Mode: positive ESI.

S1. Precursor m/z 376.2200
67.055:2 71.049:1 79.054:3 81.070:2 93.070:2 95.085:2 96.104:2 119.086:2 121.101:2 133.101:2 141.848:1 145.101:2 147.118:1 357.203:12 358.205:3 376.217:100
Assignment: Best ion formula, uncertain: C22H31O5+. The selected precursor is its M+1 isotope peak. It comes off at 3.2 min.

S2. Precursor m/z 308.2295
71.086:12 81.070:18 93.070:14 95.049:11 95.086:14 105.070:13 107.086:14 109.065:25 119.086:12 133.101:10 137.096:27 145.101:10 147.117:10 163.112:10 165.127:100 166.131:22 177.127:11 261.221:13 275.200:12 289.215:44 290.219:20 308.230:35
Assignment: Best ion formula, uncertain: C19H31O3+. The selected precursor is its M+1 isotope peak. It comes off at 4.2 min.

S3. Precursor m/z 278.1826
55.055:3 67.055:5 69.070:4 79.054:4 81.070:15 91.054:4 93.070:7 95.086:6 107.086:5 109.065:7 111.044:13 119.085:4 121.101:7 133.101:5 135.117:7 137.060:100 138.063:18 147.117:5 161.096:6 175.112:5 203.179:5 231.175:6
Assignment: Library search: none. No confident formula. Low-mass fragments fit 135.117 C10H15+, 121.101 C9H13+, 109.065 C7H9O+, 107.086 C8H11+, 95.086 C7H11+, 93.070 C7H9+, 81.070 C6H9+, 67.055 C5H7+. It comes off at 4.0 min.

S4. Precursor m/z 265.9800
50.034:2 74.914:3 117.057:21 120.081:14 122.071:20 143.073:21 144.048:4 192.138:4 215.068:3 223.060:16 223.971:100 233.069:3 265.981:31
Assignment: Best ion formula, uncertain: C11H9BrNO2+. This ion alone may not settle the call. It comes off at 2.0 min.
Annotated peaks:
117.057: C8H7N+•
143.073: C10H9N+•
223.971: C9H7BrNO+
265.981: precursor

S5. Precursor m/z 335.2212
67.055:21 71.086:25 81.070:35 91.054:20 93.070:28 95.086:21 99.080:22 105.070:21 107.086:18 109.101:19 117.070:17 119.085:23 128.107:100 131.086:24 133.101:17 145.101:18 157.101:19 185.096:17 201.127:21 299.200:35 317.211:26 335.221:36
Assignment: Ion formula C20H31O4+; adduct and structure open. It comes off at 3.1 min.
Annotated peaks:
67.055: C5H7+
71.086: C5H11+
81.070: C6H9+
91.054: C7H7+
93.070: C7H9+
95.086: C7H11+
99.080: C6H11O+
105.070: C8H9+
107.086: C8H11+
109.101: C8H13+
117.070: C9H9+
119.085: C9H11+
131.086: C10H11+
133.101: C10H13+
145.101: C11H13+
157.101: C12H13+
201.127: C14H17O+
299.200: C20H27O2+
317.211: C20H29O3+
335.221: precursor

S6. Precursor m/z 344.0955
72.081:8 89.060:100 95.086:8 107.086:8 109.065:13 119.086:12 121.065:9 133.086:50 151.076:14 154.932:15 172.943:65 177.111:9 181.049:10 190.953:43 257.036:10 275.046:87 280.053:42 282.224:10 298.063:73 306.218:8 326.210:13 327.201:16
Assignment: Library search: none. No confident formula. Low-mass fragments fit 133.086 C6H13O3+, 119.086 C9H11+, 107.086 C8H11+, 95.086 C7H11+, 89.060 C4H9O2+, 72.081 C4H10N+. Commonly read as 133.086 (polyethylene glycol unit), 89.060 (polyethylene glycol unit), though other structures fit. It comes off at 2.2 min.

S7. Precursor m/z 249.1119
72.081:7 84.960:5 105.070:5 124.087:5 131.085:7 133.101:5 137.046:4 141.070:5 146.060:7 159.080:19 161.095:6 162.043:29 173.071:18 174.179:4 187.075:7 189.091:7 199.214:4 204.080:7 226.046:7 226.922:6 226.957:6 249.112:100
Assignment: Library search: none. No confident formula. Neutral losses: C2H4O2 to 189.091. Low-mass fragments fit 141.070 C11H9+, 133.101 C10H13+, 131.085 C10H11+, 124.087 C6H10N3+, 105.070 C8H9+, 72.081 C4H10N+. It comes off at 2.0 min.

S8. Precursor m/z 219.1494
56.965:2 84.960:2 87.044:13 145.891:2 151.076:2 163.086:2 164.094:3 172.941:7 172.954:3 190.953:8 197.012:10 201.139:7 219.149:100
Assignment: Best ion formula, uncertain: C13H19N2O+. This ion alone may not settle the call. It comes off at 2.0 min.

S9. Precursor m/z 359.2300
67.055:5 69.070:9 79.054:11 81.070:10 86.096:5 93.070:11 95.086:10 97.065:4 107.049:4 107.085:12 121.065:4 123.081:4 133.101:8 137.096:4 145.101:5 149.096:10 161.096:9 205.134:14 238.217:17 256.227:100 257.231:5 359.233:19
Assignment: Best ion formula, uncertain: C16H31N4O5+. This spectrum alone may not be enough to confirm it. It comes off at 2.4 min.
Annotated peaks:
67.055: C5H7+
69.070: C5H9+
79.054: C6H7+
81.070: C6H9+
86.096: C5H12N+
93.070: C7H9+
95.086: C7H11+
97.065: C6H9O+
107.049: C7H7O+
107.085: C8H11+
121.065: C8H9O+
123.081: C8H11O+
133.101: C10H13+
137.096: C9H13O+
145.101: C11H13+
149.096: C10H13O+
161.096: C11H13O+
238.217: C15H28NO+
256.227: C15H30NO2+
359.233: precursor

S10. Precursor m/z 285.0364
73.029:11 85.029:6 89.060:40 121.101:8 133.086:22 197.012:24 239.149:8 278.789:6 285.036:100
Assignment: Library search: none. No confident formula. Low-mass fragments fit 133.086 C6H13O3+, 89.060 C4H9O2+, 85.029 C4H5O2+, 73.029 C3H5O2+. Commonly read as 133.086 (polyethylene glycol unit), 89.060 (polyethylene glycol unit), though other structures fit. It comes off at 2.3 min.

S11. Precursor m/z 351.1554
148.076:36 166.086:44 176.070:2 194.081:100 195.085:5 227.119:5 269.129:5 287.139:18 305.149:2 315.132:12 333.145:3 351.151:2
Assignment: C17H23N2O6+; most likely C17H22N2O6 as [M+H]+. No structure assigned. It comes off at 1.8 min.
Annotated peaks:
148.076: C9H10NO+
166.086: C9H12NO2+
194.081: C10H12NO3+
227.119: C14H15N2O+
269.129: C16H17N2O2+
287.139: C16H19N2O3+
315.132: C17H19N2O4+
351.151: precursor

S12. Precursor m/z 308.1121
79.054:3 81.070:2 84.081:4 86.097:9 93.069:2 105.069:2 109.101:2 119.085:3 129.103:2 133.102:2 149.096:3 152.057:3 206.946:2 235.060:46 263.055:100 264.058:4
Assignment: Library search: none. Formula candidates: C15H18NO6+, score 0.73. Top candidate: [M+H]+ of C15H17NO6. Assuming C15H18NO6+: fragments: 263.055 C13H11O6+, 235.060 C12H11O5+, 86.097 C5H12N+. Neutral losses: C2H7N to 263.055. It comes off at 2.3 min.

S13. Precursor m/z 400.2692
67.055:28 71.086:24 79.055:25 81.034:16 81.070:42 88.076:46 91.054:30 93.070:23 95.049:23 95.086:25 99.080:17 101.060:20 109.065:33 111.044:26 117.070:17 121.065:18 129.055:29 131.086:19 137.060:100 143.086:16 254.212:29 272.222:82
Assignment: Best ion formula, uncertain: C21H38NO6+. It comes off at 3.5 min.
Ranked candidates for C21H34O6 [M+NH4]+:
14% Dimoxaprost, CCOCC(C)(C)C(O)C=CC1C(O)CC(=O)C1CC=CCCCC(=O)O
86% not listed
Annotated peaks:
67.055: C5H7+
71.086: C5H11+
79.055: C6H7+
81.034: C5H5O+
81.070: C6H9+
88.076: C4H10NO+
91.054: C7H7+
93.070: C7H9+
95.049: C6H7O+
95.086: C7H11+
99.080: C6H11O+
101.060: C5H9O2+
109.065: C7H9O+
111.044: C6H7O2+
117.070: C9H9+
121.065: C8H9O+
129.055: C6H9O3+
131.086: C10H11+
137.060: C8H9O2+
143.086: C11H11+
254.212: C15H28NO2+
272.222: C15H30NO3+

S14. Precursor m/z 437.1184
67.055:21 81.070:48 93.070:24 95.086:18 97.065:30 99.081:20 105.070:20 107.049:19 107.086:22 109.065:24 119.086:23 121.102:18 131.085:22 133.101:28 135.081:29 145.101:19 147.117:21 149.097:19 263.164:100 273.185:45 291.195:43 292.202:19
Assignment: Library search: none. No confident formula. Low-mass fragments fit 149.097 C10H13O+, 147.117 C11H15+, 145.101 C11H13+, 135.081 C9H11O+, 133.101 C10H13+, 131.085 C10H11+, 121.102 C9H13+, 119.086 C9H11+, 109.065 C7H9O+, 107.086 C8H11+, 107.049 C7H7O+, 105.070 C8H9+, 99.081 C6H11O+, 97.065 C6H9O+, 95.086 C7H11+, 93.070 C7H9+, 81.070 C6H9+, 67.055 C5H7+. It comes off at 3.5 min.

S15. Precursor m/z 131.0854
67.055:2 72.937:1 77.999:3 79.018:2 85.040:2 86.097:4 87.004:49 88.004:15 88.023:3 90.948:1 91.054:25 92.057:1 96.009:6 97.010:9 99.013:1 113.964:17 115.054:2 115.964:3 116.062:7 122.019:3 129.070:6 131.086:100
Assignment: Best ion formula, uncertain: C10H11+. It comes off at 3.6 min.

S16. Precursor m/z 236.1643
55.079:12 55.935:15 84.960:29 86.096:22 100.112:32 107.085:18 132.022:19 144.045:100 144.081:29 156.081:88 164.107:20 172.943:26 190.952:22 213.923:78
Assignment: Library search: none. No confident formula. Low-mass fragments fit 164.107 C10H14NO+, 107.085 C8H11+, 100.112 C6H14N+, 86.096 C5H12N+. Commonly read as 86.096 (leucine or isoleucine immonium), though other structures fit. It comes off at 1.7 min.

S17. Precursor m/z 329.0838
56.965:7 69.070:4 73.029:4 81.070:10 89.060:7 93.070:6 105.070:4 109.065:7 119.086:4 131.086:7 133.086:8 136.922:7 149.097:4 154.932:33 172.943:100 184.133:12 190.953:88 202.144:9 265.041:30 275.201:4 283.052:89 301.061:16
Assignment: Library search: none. No confident formula. Low-mass fragments fit 133.086 C6H13O3+, 131.086 C10H11+, 93.070 C7H9+, 89.060 C4H9O2+, 81.070 C6H9+. It comes off at 2.8 min.

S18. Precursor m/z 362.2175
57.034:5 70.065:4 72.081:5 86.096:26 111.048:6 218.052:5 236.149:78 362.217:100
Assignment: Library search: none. Formula candidates: C17H32NO7+, score 0.84. Assuming C17H32NO7+: peaks explained: 236.149 C10H22NO5+, 57.034 C3H5O+. It comes off at 1.7 min.

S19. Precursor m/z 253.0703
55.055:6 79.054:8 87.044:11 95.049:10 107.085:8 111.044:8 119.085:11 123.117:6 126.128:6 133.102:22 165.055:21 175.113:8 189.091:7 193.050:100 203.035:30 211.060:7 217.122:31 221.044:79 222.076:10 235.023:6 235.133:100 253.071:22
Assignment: Best ion formula, uncertain: C12H13O6+. It comes off at 2.4 min.
Ranked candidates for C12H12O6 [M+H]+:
11% Cladobotrin III, COC(=O)C=Cc1oc(=O)c(C)c(OC)c1C=O
9% COCc1c(O)cc2cc(CO)oc(=O)c2c1O
9% COC(=O)CC(=Cc1ccc(O)c(O)c1)C(=O)O
71% not listed
Annotated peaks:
55.055: C4H7+
79.054: C6H7+
87.044: C4H7O2+
95.049: C6H7O+
107.085: C8H11+
111.044: C6H7O2+
119.085: C9H11+
165.055: C9H9O3+
193.050: C10H9O4+
203.035: C11H7O4+
211.060: C10H11O5+
221.044: C11H9O5+
253.071: precursor

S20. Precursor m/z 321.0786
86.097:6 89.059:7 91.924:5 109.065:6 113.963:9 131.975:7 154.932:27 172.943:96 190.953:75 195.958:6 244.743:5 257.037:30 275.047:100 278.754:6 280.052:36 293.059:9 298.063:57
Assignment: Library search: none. No confident formula. Low-mass fragments fit 109.065 C7H9O+, 89.059 C4H9O2+, 86.097 C5H12N+. It comes off at 2.2 min.

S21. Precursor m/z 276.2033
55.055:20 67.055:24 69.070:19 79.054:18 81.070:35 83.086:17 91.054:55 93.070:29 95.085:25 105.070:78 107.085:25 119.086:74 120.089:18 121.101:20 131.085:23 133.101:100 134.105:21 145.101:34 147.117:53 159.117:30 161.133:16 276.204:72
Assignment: Best ion formula, uncertain: C18H27O2+. The selected precursor is its M+1 isotope peak. It comes off at 3.6 min.

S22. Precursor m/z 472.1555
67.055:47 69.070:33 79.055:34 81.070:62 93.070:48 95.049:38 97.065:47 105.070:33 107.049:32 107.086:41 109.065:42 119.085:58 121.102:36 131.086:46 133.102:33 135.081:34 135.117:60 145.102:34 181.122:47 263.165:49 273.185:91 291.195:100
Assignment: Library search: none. Formula candidates: C19H26N3O11+, score 0.47. Low-mass fragments fit 145.102 C11H13+, 135.117 C10H15+, 135.081 C9H11O+, 133.102 C10H13+, 131.086 C10H11+, 121.102 C9H13+, 119.085 C9H11+, 107.086 C8H11+, 107.049 C7H7O+, 105.070 C8H9+, 95.049 C6H7O+, 93.070 C7H9+, 81.070 C6H9+, 79.055 C6H7+, 69.070 C5H9+, 67.055 C5H7+. It comes off at 3.5 min.

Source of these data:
Source given for the study: environmental samples
MS platform: Q Exactive
Preparation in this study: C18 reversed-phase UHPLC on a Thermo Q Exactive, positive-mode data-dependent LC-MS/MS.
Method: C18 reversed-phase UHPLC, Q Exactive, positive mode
Study: EMP 500 Metabolomics
